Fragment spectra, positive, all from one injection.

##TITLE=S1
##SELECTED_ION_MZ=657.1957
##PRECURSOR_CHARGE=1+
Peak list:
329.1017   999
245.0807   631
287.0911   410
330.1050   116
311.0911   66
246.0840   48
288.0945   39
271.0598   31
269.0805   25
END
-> Tentative composition C36H33O12+. Confidence 0.69. RT = 4.1 min.
Fragment ions: m/z 245.0807 C14H13O4+; m/z 287.0911 C16H15O5+; m/z 311.0911 C18H15O5+; m/z 329.1017 C18H17O6+

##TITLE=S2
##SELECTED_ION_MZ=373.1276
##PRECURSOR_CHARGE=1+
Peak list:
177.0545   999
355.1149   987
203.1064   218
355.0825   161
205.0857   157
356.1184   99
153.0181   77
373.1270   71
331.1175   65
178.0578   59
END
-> Ion C20H21O7+, likely [M+H]+ of C20H20O7; structure open. Confidence 0.70. RT = 4.0 min.
Fragment ions: m/z 153.0181 C7H5O4+; m/z 177.0545 C10H9O3+; m/z 203.1064 C13H15O2+; m/z 205.0857 C12H13O3+; m/z 331.1175 C18H19O6+; m/z 373.1270 precursor

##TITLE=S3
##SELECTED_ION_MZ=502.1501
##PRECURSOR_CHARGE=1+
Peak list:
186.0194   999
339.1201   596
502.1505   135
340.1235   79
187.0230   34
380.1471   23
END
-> Ion C23H29NNaO8S+, likely [M+Na]+ of C23H29NO8S; structure open. Confidence 0.89. RT = 4.0 min.
Fragment ions: m/z 339.1201 C18H20NaO5+; m/z 502.1505 precursor

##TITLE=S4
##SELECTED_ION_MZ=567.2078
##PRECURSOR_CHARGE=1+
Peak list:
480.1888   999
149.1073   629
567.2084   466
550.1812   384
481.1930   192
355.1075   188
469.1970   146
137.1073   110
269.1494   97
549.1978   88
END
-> Ion C28H31N4O9+, likely [M+H]+ of C28H30N4O9; structure open. Confidence 0.84. RT = 4.1 min.
Fragment ions: m/z 137.1073 C8H13N2+; m/z 149.1073 C9H13N2+; m/z 269.1494 C13H21N2O4+; m/z 355.1075 C22H15N2O3+; m/z 469.1970 C25H29N2O7+; m/z 480.1888 C26H28N2O7+•; m/z 549.1978 C28H29N4O8+; m/z 550.1812 C28H28N3O9+; m/z 567.2084 precursor

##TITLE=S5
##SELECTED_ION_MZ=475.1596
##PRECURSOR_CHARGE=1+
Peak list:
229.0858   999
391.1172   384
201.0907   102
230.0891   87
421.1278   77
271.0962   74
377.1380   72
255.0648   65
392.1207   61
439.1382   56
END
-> Tentative composition C24H27O10+. Confidence 0.87. RT = 4.1 min.
Fragment ions: m/z 201.0907 C13H13O2+; m/z 229.0858 C14H13O3+; m/z 255.0648 C15H11O4+; m/z 271.0962 C16H15O4+; m/z 377.1380 C23H21O5+; m/z 391.1172 C23H19O6+; m/z 421.1278 C24H21O7+; m/z 439.1382 C24H23O8+

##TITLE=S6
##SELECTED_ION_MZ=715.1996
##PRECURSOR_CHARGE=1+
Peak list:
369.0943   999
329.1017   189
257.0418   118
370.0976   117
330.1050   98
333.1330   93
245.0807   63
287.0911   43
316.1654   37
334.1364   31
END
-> Tentative composition C36H36NaO14+. Confidence 0.51. RT = 4.1 min.
Fragment ions: m/z 245.0807 C14H13O4+; m/z 257.0418 C12H10NaO5+; m/z 287.0911 C16H15O5+; m/z 329.1017 C18H17O6+; m/z 333.1330 C18H21O6+; m/z 369.0943 C18H18NaO7+

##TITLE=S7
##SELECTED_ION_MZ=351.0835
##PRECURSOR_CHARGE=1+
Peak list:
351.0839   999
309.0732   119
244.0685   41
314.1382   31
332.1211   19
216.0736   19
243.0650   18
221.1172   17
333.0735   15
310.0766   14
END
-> Ion formula C18H16NaO6+; adduct and structure open. This ion alone may not settle the call. RT = 4.1 min

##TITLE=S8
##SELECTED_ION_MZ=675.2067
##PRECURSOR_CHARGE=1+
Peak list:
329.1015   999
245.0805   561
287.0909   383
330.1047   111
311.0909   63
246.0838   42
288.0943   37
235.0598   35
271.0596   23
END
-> Tentative formulas, best first: C36H35O13+ 0.75. Top candidate: [M+H]+ of C36H34O13. If C36H35O13+: peaks explained: 329.1015 C18H17O6+, 311.0909 C18H15O5+, 287.0909 C16H15O5+, 245.0805 C14H13O4+. RT = 4.0 min

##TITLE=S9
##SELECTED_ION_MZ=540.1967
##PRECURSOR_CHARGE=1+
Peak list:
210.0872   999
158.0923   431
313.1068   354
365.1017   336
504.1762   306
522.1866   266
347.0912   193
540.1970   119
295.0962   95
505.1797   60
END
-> Ion C27H30N3O9+, likely [M+H]+ of C27H29N3O9; structure open. Confidence 0.78. RT = 4.1 min.
Fragment ions: m/z 158.0923 C6H12N3O2+; m/z 210.0872 C9H12N3O3+; m/z 295.0962 C18H15O4+; m/z 313.1068 C18H17O5+; m/z 347.0912 C21H15O5+; m/z 365.1017 C21H17O6+; m/z 504.1762 C27H26N3O7+; m/z 522.1866 C27H28N3O8+; m/z 540.1970 precursor

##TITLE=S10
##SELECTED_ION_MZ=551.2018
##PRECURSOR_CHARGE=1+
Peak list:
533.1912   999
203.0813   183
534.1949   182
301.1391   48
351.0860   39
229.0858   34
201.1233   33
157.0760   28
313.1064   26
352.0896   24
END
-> Tentative composition C29H31N2O9+. Confidence 0.82. RT = 4.0 min.
Fragment ions: m/z 203.0813 C11H11N2O2+; m/z 301.1391 C13H21N2O6+; m/z 533.1912 C29H29N2O8+

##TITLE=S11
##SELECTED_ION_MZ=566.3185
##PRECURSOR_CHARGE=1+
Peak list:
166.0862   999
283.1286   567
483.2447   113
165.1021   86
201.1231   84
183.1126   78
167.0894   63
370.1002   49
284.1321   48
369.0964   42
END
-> Ion C27H44N5O8+, likely [M+NH4]+ of C27H40N4O8; structure open. A better scan would help confirm this. Confidence 0.89. RT = 3.9 min.
Fragment ions: m/z 165.1021 C9H13N2O+; m/z 166.0862 C9H12NO2+; m/z 183.1126 C9H15N2O2+; m/z 201.1231 C9H17N2O3+; m/z 283.1286 C13H19N2O5+; m/z 370.1002 C13H16N5O8+; m/z 483.2447 C22H35N4O8+

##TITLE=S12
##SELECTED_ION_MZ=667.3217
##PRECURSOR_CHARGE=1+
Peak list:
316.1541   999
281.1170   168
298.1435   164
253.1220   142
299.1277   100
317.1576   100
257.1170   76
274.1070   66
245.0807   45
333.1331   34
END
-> Tentative composition C36H47N2O10+. This ion alone may not settle the call. Confidence 0.68. RT = 4.0 min.
Fragment ions: m/z 245.0807 C14H13O4+; m/z 253.1220 C17H17O2+; m/z 257.1170 C16H17O3+; m/z 274.1070 C15H16NO4+; m/z 281.1170 C18H17O3+; m/z 298.1435 C18H20NO3+; m/z 299.1277 C18H19O4+; m/z 316.1541 C18H22NO4+

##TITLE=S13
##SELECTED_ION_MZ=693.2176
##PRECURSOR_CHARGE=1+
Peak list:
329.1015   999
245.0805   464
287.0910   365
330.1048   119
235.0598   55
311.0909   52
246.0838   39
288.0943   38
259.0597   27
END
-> Tentative composition C36H37O14+. This ion alone may not settle the call. Confidence 0.85. RT = 4.0 min.
Fragment ions: m/z 235.0598 C12H11O5+; m/z 245.0805 C14H13O4+; m/z 287.0910 C16H15O5+; m/z 311.0909 C18H15O5+; m/z 329.1015 C18H17O6+

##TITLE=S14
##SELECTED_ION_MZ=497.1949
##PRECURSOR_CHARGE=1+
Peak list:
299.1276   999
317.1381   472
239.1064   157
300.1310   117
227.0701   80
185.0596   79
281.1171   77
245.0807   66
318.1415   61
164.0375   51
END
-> Ion C23H33N2O8S+, likely [M+NH4]+ of C23H29NO8S; structure open. Confidence 0.75. RT = 4.0 min.
Fragment ions: m/z 164.0375 C5H10NO3S+

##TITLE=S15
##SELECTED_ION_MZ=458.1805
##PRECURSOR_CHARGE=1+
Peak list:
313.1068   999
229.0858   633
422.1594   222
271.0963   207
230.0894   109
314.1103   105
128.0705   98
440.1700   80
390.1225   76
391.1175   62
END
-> Neutral losses: 2 H2O to 422.1594. By mass alone: 128.0705 C6H10NO2+. RT = 4.0 min

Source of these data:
Organism: Streptomyces sp.
MS platform: Q Exactive
Study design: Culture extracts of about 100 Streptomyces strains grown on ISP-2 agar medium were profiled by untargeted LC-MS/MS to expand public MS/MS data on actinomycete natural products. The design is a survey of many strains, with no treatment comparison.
Preparation in this study: Strains grown 14 days at 28 C on solid ISP-2 in 96-deep-well plates, extracted with methanol by sonication, dried, redissolved in 50% methanol. Kinetex C18 UHPLC, Q Exactive, positive mode DDA.
Method: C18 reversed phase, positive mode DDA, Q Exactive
Medium: ISP-2 agar
Time: 14 days
Extract: methanol
Material: culture extract
Dataset: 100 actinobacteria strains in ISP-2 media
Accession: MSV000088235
